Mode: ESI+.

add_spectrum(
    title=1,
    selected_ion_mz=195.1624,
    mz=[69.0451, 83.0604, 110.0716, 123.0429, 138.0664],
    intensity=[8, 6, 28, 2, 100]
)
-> Small ions: 110.0716 C5H8N3+, 83.0604 C4H7N2+, 69.0451 C3H5N2+. Eluted at 6.9 min.

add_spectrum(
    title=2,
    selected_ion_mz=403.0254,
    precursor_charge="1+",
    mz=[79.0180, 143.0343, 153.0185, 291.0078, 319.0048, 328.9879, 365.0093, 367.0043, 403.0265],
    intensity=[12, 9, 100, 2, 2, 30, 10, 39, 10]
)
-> Mass differences fit 2 H2O to 367.0043. Small ions: 143.0343 C6H7O4+, 79.0180 C5H3O+. Eluted at 4.4 min.

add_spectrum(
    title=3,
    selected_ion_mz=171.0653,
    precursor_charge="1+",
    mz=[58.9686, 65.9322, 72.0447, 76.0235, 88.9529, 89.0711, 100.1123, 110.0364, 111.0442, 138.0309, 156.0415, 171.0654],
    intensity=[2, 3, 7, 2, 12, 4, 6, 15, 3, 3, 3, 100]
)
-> Likely formula C8H10O4 ([M+H]+, ion C8H11O4+). Eluted at 7.3 min.

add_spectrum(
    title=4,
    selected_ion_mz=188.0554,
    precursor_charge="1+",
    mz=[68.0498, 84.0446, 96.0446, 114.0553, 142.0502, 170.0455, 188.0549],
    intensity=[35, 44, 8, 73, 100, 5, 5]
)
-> Tentatively 1-(carboxymethyl)-5-oxopyrrolidine-2-carboxylic acid, O=C(O)CN1C(=O)CCC1C(=O)O (C7H9NO5, [M+H]+). Class: Carboxylic acids and derivatives. Eluted at 2.6 min.
Assigned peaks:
  m/z 68.0498 C4H6N+
  m/z 84.0446 C4H6NO+
  m/z 96.0446 C5H6NO+ (loss of C2H4O4)
  m/z 114.0553 C5H8NO2+ (loss of C2H2O3)
  m/z 142.0502 C6H8NO3+ (loss of CH2O2)
  m/z 170.0455 C7H8NO4+ (loss of H2O)
  m/z 188.0549 precursor
Structure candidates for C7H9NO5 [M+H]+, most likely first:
  1-(carboxymethyl)-5-oxopyrrolidine-2-carboxylic acid, O=C(O)CN1C(=O)CCC1C(=O)O, p=0.51
  O=C(O)C(=O)C1CNC(C(=O)O)C1 (in silico), p=0.04
  not listed, p=0.45

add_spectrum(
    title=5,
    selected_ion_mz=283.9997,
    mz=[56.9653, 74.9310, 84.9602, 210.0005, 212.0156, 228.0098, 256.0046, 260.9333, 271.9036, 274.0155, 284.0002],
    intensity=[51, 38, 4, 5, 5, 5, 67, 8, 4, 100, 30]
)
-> Probably not a sample metabolite as such: calcium adduct ion, CaC10H11NO4Cl+. Eluted at 6.7 min.

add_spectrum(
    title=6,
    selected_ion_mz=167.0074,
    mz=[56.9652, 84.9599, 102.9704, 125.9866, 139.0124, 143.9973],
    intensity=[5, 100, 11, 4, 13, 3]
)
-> Reads as inorganic or metal-containing ion. Eluted at 6.7 min.

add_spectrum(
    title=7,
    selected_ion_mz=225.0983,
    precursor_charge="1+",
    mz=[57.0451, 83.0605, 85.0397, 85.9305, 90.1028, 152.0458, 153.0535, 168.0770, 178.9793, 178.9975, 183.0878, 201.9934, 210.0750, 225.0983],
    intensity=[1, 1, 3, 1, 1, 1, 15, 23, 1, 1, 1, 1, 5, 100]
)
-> [M+H]+ of C9H12N4O3, probably Theacrine, Cn1c(=O)c2c(n(C)c1=O)n(C)c(=O)n2C. Class: Imidazopyrimidines. Eluted at 6.5 min.
Assigned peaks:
  m/z 83.0605 C4H7N2+
  m/z 85.0397 C3H5N2O+
  m/z 153.0535 C6H7N3O2+•
  m/z 168.0770 C7H10N3O2+ (loss of C2H3NO)
  m/z 210.0750 C8H10N4O3+•
  m/z 225.0983 precursor
Structure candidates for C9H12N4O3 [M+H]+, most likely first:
  Theacrine, Cn1c(=O)c2c(n(C)c1=O)n(C)c(=O)n2C, p=0.74
  not listed, p=0.26

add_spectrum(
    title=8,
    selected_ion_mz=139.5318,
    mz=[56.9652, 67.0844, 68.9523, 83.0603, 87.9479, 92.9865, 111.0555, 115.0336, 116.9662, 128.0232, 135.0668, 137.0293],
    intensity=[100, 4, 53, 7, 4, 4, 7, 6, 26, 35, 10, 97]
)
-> Unassigned. Eluted at 5.2 min.

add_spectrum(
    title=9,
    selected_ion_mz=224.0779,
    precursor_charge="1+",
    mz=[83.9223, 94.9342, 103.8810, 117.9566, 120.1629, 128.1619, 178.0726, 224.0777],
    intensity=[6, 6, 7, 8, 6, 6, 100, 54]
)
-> Likely formula C8H9N5O3 ([M+H]+, ion C8H10N5O3+). This scan alone may not settle the call. Eluted at 4.6 min.
Assigned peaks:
  m/z 178.0726 C7H8N5O+ (loss of CH2O2)
  m/z 224.0777 precursor
Structure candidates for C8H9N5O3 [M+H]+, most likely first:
  2-[(6-oxo-1,7-dihydropurin-2-yl)amino]propanoic acid, CC(Nc1nc2nc[nH]c2c(=O)[nH]1)C(=O)O, p=0.15
  3-(6-aminopurin-9-yl)-2-hydroxypropanoic acid, Nc1ncnc2c1ncn2CC(O)C(=O)O, p=0.04
  not listed, p=0.81

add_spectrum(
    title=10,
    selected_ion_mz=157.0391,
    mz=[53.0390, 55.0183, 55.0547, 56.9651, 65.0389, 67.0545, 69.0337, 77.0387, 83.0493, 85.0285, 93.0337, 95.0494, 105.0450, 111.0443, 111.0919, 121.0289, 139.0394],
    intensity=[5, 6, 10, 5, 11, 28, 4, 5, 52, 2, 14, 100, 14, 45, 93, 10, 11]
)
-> Small ions: 111.0443 C6H7O2+, 105.0450 C6H5N2+, 93.0337 C6H5O+, 83.0493 C5H7O+, 77.0387 C6H5+, 65.0389 C5H5+, 55.0183 C3H3O+, 53.0390 C4H5+. Eluted at 1.5 min.

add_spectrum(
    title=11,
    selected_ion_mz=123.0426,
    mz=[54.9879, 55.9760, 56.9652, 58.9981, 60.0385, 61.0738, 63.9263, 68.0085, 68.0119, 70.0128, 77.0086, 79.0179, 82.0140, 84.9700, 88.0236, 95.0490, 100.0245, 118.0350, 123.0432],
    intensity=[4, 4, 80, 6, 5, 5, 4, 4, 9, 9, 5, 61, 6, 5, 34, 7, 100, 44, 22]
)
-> Small ions: 95.0490 C6H7O+, 79.0179 C5H3O+. Eluted at 6.9 min.

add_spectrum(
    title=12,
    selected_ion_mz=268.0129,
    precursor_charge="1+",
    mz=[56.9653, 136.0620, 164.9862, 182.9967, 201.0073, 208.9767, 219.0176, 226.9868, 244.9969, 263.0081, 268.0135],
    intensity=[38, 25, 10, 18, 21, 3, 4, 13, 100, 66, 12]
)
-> Reads as metal adduct ion. Eluted at 4.4 min.

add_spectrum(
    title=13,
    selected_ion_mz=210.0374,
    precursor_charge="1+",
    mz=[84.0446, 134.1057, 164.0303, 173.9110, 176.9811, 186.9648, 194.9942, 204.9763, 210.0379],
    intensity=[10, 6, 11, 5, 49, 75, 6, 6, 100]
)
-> Reads as inorganic or metal-containing ion. This scan alone may not settle the call. Eluted at 2.6 min.

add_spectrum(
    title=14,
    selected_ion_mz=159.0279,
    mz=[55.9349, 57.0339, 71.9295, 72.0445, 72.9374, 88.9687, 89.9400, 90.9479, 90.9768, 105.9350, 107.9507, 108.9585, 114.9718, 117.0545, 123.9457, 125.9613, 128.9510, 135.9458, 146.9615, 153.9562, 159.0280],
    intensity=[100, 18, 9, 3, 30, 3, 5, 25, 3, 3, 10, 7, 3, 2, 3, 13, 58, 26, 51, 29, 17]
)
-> Reads as inorganic or metal-containing ion. Eluted at 1.9 min.

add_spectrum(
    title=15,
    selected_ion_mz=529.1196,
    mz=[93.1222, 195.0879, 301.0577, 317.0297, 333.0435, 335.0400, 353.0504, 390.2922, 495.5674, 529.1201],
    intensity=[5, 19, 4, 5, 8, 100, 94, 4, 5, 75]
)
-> Candidate ion formulas, none certain: C23H29O10S2+ 0.62. The first would be C23H28O10S2 as [M+H]+. Assuming C23H29O10S2+: peaks explained: 353.0504 C15H13O10+, 335.0400 C15H11O9+, 333.0435 C16H13O6S+, 301.0577 C13H17O4S2+, 195.0879 C8H19OS2+. Eluted at 7.0 min.

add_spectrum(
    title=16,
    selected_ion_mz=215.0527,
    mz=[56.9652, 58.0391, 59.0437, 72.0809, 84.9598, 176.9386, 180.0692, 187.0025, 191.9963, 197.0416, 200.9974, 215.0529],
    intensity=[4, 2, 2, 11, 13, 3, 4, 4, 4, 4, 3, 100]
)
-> Tentative composition C7H12NaO6+. This ion alone may not settle the call. Eluted at 1.6 min.

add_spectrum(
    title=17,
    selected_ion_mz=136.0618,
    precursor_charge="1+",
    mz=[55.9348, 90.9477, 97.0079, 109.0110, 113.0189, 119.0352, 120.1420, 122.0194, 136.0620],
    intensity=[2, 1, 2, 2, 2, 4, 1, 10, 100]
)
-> Composition C5H6N5+; not identified further. Eluted at 4.1 min.

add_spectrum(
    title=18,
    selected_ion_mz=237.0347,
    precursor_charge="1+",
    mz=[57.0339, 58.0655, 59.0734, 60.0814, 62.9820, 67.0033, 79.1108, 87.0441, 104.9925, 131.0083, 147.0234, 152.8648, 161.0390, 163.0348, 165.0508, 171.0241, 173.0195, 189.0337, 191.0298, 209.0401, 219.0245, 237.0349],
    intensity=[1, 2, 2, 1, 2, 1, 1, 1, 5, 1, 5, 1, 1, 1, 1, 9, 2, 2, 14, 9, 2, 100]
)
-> Mass differences fit H2O to 219.0245, CO to 209.0401, CH2O2 to 191.0298, C5H8O4 to 104.9925. Small ions: 57.0339 C3H5O+. Eluted at 1.5 min.

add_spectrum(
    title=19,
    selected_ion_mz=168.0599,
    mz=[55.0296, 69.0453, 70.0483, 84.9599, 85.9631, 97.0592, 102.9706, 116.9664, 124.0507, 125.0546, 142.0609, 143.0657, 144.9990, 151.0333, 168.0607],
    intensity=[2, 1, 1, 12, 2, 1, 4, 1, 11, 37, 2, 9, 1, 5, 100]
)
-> Composition C6H7N4O2+; not identified further. The selected precursor is its M+1 isotope peak. Eluted at 4.5 min.

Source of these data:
Organism: Camellia sinensis
MS platform: Thermo Q-Exactive Focus
Preparation in this study: Tea extracts and fungal cultures analysed by LC-MS/MS on a Thermo Q-Exactive Focus; technical injections of each product.
Treatment: Pu-erh tea
Time: 1 years storage
Factory: Yunnan Menghai Tea Factory
Material: dark tea leaves
Dataset: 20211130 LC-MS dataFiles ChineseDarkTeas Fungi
